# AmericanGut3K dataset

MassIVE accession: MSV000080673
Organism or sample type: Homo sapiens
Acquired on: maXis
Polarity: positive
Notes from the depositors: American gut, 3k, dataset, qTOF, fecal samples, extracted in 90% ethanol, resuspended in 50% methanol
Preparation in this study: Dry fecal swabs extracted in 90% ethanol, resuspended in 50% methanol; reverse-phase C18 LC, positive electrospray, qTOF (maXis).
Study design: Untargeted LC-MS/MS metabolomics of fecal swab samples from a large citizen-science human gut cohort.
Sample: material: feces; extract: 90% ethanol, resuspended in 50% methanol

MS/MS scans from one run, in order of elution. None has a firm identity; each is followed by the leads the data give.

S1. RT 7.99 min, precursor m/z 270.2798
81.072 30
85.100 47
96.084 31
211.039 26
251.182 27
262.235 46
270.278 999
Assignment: Ion formula probably C17H36NO+. A better scan would help confirm this.

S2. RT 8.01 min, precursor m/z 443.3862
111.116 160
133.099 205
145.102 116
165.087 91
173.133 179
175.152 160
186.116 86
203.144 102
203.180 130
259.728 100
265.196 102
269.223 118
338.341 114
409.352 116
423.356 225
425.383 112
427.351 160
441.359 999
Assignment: Small ions: 173.133 C13H17+, 145.102 C11H13+, 111.116 C8H15+.

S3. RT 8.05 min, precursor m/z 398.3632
86.097 601 C5H12N+
121.102 70 C9H13+
123.115 156
131.085 90
132.102 999 C6H14NO2+
159.107 70
163.145 73
187.149 154
201.159 111
207.213 82
213.161 73
350.750 124
352.358 86 C23H46NO+ (CH2O2 lost)
365.314 111
383.286 79
383.330 242
396.349 73
396.461 81
Assignment: Likely 4-methyl-2-(octadecanoylamino)pentanoic acid, CCCCCCCCCCCCCCCCCC(=O)NC(CC(C)C)C(=O)O or a close isomer (C24H47NO3, [M+H]+). Likely class: Carboxylic acids and derivatives.
Candidates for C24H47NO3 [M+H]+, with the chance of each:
  4-methyl-2-(octadecanoylamino)pentanoic acid, CCCCCCCCCCCCCCCCCC(=O)NC(CC(C)C)C(=O)O: 0.32
  2-(octadecanoylamino)hexanoic acid, CCCCCCCCCCCCCCCCCC(=O)NC(CCCC)C(=O)O: 0.06
  3-methyl-2-(octadecanoylamino)pentanoic acid, CCCCCCCCCCCCCCCCCC(=O)NC(C(=O)O)C(C)CC: 0.03
  something else: 0.59

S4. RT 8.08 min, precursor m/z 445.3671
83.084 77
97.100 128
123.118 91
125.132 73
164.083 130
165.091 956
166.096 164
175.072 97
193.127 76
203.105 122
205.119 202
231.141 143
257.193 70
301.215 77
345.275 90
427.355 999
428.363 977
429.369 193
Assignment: The ion is C29H49O3+. A better scan would help confirm this.

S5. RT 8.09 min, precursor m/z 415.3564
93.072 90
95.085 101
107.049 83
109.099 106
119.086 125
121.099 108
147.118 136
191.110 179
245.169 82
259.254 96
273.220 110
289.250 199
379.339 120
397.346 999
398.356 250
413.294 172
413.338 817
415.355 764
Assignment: Mass differences fit H2O to 397.346. Small ions: 119.086 C9H11+.

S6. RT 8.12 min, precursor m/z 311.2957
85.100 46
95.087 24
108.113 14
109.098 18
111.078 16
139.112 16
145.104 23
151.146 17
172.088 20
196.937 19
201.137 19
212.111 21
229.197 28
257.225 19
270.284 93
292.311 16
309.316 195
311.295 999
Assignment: Ion formula probably C20H39O2+. A better scan would help confirm this.

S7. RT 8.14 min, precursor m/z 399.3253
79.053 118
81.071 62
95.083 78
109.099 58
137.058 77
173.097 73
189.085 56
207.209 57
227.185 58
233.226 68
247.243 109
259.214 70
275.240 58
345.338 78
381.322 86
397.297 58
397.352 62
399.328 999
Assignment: The ion is C27H43O2+.

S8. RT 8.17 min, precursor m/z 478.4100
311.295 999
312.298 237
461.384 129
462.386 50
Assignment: The ion is C26H56NO6+. Much of the strong signal is not assigned to this ion.

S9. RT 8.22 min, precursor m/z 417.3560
133.085 35
150.067 69
159.116 24
177.091 135
177.122 26
191.109 22
203.114 32
311.295 999 C20H39O2+ (C4H10O3 lost)
312.296 208
313.299 30
331.289 21
397.348 26
398.353 41
415.355 22
417.356 45 C24H49O5+ precursor
Assignment: Ion C24H49O5+, likely [M+H]+ of C24H48O5; structure open. Likely class: Fatty Acyls. A better scan would help confirm this.
Candidates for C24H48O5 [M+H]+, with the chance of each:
  2-[2-(2-hydroxyethoxy)ethoxy]ethyl octadecanoate, CCCCCCCCCCCCCCCCCC(=O)OCCOCCOCCO: 0.30
  2-[2-(2-hydroxyethoxy)ethoxy]ethyl 16-methylheptadecanoate, CC(C)CCCCCCCCCCCCCCC(=O)OCCOCCOCCO: 0.17
  something else: 0.53

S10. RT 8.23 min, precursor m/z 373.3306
83.048 42
97.065 50 C6H9O+
115.078 50
151.148 51 C11H19+
239.178 46
243.215 46
267.278 67
268.274 58
311.296 999 C20H39O2+ (C2H6O2 lost)
312.307 126
315.236 53
343.040 46
352.362 53
353.257 46
353.353 101
355.071 94
357.063 51
371.364 85
Assignment: Ion C22H45O4+, likely [M+H]+ of C22H44O4; structure open. Likely class: Fatty Acyls.
Candidates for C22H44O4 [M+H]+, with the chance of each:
  2-(2-hydroxyethoxy)ethyl octadecanoate, CCCCCCCCCCCCCCCCCC(=O)OCCOCCO: 0.38
  2-(2-hydroxyethoxy)ethyl 16-methylheptadecanoate, CC(C)CCCCCCCCCCCCCCC(=O)OCCOCCO: 0.13
  2-(2-hydroxyethoxy)ethyl 2-octyldecanoate, CCCCCCCCC(CCCCCCCC)C(=O)OCCOCCO: 0.06
  something else: 0.43

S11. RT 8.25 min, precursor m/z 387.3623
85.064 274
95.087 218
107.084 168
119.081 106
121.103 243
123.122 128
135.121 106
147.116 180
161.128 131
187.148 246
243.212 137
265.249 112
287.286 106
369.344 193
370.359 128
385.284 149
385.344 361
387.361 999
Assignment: Ion formula probably C27H47O+.

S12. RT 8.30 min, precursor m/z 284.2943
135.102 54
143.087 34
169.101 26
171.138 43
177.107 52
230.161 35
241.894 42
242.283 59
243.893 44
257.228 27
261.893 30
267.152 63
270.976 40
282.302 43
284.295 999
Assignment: Ion formula probably C18H38NO+. A better scan would help confirm this.

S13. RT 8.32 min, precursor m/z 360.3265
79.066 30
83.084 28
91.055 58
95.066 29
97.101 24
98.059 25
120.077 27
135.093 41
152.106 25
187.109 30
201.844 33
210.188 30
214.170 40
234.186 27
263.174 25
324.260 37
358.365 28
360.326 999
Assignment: Ion formula probably C24H42NO+.

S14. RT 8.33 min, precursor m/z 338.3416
83.086 43 C6H11+
95.086 34 C7H11+
97.066 18 C6H9O+
97.100 29
100.075 27 C5H10NO+
111.117 49 C8H15+
114.091 32 C6H12NO+
123.117 19 C9H15+
135.115 19
149.134 16
156.139 16 C9H18NO+ (C13H26 lost)
167.148 15
184.168 16
282.279 20 C18H36NO+ (C4H8 lost)
303.305 31 C22H39+ (H2O + NH3 lost)
321.316 130 C22H41O+ (NH3 lost)
322.322 16
338.342 999 C22H44NO+ precursor
Assignment: A weak lead: FA 22:1 amide, C22H43NO, [M+H]+.

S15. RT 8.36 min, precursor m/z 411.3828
83.086 126 C6H11+
85.100 80
109.100 999 C8H13+
111.114 56
123.118 47 C9H15+
127.111 253
128.115 92
129.092 116 C7H13O2+
137.132 108 C10H17+
150.092 45
151.150 83
197.128 44
211.144 52
227.181 49
241.190 49
265.182 49
393.369 99
397.352 47
Assignment: Ion C26H51O3+, likely [M+H]+ of C26H50O3; structure open.

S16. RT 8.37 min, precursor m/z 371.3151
83.049 115 C5H7O+
89.060 63
101.058 174
102.055 65
111.045 374 C6H7O2+
112.042 65
113.133 132 C8H17+
129.054 999 C6H9O3+
130.058 93
147.064 534
148.070 78
194.203 96
241.177 252
244.175 65
259.192 67
329.196 65
369.197 80
369.311 122
Assignment: The ion is C22H43O4+. A better scan would help confirm this.

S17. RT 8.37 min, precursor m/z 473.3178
84.078 42
117.096 33
159.978 31
163.160 41
173.040 82
249.066 362
250.069 64
305.131 610 C17H22O3P+ (C12H24 lost)
351.321 53
361.192 764 C21H30O3P+ (C8H16 lost)
362.197 301
417.199 31
417.255 516 C25H38O3P+ (C4H8 lost)
418.259 178
470.440 72
471.342 88
471.441 47
473.320 999 C29H46O3P+ precursor
Assignment: Ion C29H46O3P+, likely [M+H]+ of C29H45O3P; structure open. Likely class: Benzene and substituted derivatives. A better scan would help confirm this.
Candidates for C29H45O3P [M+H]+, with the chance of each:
  bis(2,4-ditert-butylphenyl) methyl phosphite, COP(Oc1ccc(C(C)(C)C)cc1C(C)(C)C)Oc1ccc(C(C)(C)C)cc1C(C)(C)C: 0.24
  CC(C)(C)c1ccc(OP(C)(=O)Oc2ccc(C(C)(C)C)cc2C(C)(C)C)c(C(C)(C)C)c1: 0.07
  Cc1cc(C(C)(C)C)c(OP(O)Oc2ccc(C(C)(C)C)cc2C(C)(C)C)c(C(C)(C)C)c1: 0.03
  something else: 0.66

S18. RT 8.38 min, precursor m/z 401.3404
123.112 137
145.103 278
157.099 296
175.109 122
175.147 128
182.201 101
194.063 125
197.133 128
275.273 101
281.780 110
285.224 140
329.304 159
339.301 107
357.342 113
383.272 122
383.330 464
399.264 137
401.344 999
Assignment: Mass differences fit H2O to 383.330.

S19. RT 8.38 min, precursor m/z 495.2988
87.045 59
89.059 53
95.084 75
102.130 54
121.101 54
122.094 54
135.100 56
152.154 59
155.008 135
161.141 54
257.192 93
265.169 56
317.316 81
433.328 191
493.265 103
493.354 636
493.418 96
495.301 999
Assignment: Ion formula probably C31H40N2NaO2+. This ion alone may not settle the call.

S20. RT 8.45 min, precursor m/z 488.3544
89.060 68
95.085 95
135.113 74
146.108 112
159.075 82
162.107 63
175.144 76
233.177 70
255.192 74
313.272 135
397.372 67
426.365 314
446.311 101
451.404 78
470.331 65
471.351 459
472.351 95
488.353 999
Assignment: Small ions: 135.113 C5H15N2O2+, 95.085 C7H11+, 89.060 C4H9O2+.

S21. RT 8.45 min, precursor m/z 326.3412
83.086 28
84.081 27
160.121 20
271.234 24
284.247 20
284.295 999 C18H38NO+ (C3H6 lost)
285.298 374
286.305 71
324.325 66
326.342 250 C21H44NO+ precursor
Assignment: The ion is C21H44NO+. A better scan would help confirm this.
Candidates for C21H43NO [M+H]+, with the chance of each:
  N-propan-2-yloctadecanamide, CCCCCCCCCCCCCCCCCC(=O)NC(C)C: 0.10
  16-methyl-N-propan-2-ylheptadecanamide, CC(C)CCCCCCCCCCCCCCC(=O)NC(C)C: 0.05
  something else: 0.85

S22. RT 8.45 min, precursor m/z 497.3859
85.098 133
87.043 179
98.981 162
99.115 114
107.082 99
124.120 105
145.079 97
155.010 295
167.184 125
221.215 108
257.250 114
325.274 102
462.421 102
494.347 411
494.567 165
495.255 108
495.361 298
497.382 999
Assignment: Small ions: 107.082 C3H11N2O2+, 87.043 C4H7O2+.

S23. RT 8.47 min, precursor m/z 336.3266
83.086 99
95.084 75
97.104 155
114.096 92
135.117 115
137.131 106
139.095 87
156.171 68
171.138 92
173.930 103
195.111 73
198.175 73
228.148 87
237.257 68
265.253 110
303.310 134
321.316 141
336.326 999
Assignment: Ion formula probably C22H42NO+.

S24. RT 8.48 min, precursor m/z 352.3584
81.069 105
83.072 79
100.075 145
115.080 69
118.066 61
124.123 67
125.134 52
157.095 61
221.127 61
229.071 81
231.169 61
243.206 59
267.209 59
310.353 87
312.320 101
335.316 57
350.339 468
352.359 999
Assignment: Ion formula probably C23H46NO+. A better scan would help confirm this.

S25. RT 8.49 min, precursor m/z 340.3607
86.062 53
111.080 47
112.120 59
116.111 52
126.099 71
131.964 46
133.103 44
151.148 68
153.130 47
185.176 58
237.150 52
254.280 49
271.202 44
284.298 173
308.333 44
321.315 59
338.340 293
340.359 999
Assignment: Mass differences fit C4H8 to 284.298. Small ions: 111.080 C7H11O+.
